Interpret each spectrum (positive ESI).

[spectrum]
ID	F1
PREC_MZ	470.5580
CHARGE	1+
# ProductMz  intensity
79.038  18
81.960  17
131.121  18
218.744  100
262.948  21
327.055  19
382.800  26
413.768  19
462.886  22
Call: Reads as inorganic or metal-containing ion. Confidence 0.65. It comes off at 644 s. Collision energy 35.

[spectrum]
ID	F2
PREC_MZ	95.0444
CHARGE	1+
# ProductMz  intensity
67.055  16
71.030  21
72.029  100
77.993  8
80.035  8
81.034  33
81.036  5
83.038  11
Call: No formula scored well. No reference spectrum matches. The spectrum may be mixed. It comes off at 833 s. Collision energy 35.

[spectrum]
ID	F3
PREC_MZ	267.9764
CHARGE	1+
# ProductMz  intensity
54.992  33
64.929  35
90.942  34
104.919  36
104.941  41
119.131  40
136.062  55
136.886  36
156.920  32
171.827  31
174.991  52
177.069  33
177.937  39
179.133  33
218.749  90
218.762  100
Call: Reads as inorganic or metal-containing ion. Confidence 0.65. It comes off at 811 s. Collision energy 35.

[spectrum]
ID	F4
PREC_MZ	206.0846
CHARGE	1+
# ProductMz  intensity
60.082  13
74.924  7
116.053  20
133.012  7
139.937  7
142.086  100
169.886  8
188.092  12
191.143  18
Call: Small ions: 142.086 C7H12NO2+. Formula candidates: C8H16NO3S+ 0.46. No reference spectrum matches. It comes off at 593 s. Collision energy 35.

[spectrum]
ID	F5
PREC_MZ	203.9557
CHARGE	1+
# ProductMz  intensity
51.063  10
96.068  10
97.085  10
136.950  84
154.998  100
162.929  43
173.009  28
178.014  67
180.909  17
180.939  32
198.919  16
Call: Reads as inorganic or metal-containing ion. A better scan would help confirm this. Confidence 0.78. It comes off at 855 s. Collision energy 35.

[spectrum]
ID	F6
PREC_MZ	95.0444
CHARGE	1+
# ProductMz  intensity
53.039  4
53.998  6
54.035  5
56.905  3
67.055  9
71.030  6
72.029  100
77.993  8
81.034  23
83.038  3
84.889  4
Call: No formula scored well. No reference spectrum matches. The spectrum may be mixed. It comes off at 804 s. Collision energy 35.

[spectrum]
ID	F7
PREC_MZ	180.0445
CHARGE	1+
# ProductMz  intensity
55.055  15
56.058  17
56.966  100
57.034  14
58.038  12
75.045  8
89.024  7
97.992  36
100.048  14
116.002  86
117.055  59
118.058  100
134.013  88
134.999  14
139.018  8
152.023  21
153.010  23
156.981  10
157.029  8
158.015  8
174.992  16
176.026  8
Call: Small ions: 117.055 C5H9O3+, 89.024 C3H5O3+, 75.045 C3H7O2+, 57.034 C3H5O+. No formula scored well. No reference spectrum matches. It comes off at 689 s. Collision energy 35.

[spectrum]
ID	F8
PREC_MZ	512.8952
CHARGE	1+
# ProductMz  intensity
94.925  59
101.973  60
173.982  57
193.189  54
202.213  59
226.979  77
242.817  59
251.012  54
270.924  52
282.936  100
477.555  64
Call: Reads as inorganic or metal-containing ion. Confidence 0.65. It comes off at 818 s. Collision energy 35.

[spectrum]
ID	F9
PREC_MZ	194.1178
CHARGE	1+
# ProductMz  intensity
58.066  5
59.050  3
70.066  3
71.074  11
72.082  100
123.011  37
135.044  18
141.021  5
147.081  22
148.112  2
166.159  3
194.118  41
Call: Small ions: 147.081 C10H11O+, 72.082 C4H10N+, 58.066 C3H8N+. No formula scored well. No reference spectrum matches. The spectrum may be mixed. It comes off at 8 s. Collision energy 35.

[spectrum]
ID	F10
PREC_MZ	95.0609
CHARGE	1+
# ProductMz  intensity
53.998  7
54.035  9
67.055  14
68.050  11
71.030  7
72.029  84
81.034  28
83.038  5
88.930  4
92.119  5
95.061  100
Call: Small ions: 68.050 C4H6N+, 67.055 C5H7+. No formula scored well. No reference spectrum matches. The spectrum may be mixed. It comes off at 556 s. Collision energy 35.

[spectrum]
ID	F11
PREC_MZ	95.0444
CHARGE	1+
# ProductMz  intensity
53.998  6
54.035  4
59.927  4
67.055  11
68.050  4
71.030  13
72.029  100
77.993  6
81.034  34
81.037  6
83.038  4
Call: No formula scored well. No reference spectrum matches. The spectrum may be mixed. It comes off at 756 s. Collision energy 35.

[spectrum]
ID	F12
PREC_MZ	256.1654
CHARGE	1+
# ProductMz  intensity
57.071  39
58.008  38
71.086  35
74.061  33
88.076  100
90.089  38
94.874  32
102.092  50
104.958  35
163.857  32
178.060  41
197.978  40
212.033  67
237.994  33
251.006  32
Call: Ion formula C12H22N3O3+; adduct and structure open. Another ion of the same compound would help confirm this. The spectrum may be mixed. It comes off at 414 s. Collision energy 35.

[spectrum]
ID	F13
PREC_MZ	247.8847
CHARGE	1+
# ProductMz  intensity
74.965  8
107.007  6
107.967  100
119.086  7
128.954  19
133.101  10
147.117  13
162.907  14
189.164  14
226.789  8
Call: Reads as inorganic or metal-containing ion. Confidence 0.80. It comes off at 53 s. Collision energy 35.

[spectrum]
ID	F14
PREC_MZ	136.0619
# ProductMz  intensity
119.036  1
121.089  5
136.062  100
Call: Ion formula C5H6N5+; adduct and structure open. The spectrum may be mixed. It comes off at 360 s. Collision energy 35.

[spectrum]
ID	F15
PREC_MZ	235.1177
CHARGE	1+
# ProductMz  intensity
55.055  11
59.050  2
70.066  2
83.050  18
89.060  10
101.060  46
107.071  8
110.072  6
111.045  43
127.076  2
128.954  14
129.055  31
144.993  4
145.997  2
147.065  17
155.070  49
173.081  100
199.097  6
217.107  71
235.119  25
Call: [M+H]+ of C10H18O6; best candidate, uncertain: 6-[2-(2-hydroxyethoxy)ethoxy]-6-oxohexanoic acid, O=C(O)CCCCC(=O)OCCOCCO. Confidence 0.53. It comes off at 181 s. Collision energy 35.
Fragment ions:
235.119: C10H19O6+ (precursor)
217.107: C10H17O5+
199.097: C10H15O4+
173.081: C8H13O4+
155.070: C8H11O3+
147.065: C6H11O4+
129.055: C6H9O3+
111.045: C6H7O2+
107.071: C4H11O3+
101.060: C5H9O2+
89.060: C4H9O2+
83.050: C5H7O+
55.055: C4H7+
Ranked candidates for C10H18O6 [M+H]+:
6-[2-(2-hydroxyethoxy)ethoxy]-6-oxohexanoic acid, O=C(O)CCCCC(=O)OCCOCCO, p=53%
bis(2-hydroxyethyl) hexanedioate, O=C(CCCCC(=O)OCCO)OCCO, p=18%
none of these, p=29%

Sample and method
Mass spectrometer: Q Exactive
Sample: method: HILIC positive mode DDA; run type: pooled QC; material: Marine particulate matter; chromatography: HILIC; SeQuant ZIC- pHILIC (150 x 2.1mm,5um)
Title: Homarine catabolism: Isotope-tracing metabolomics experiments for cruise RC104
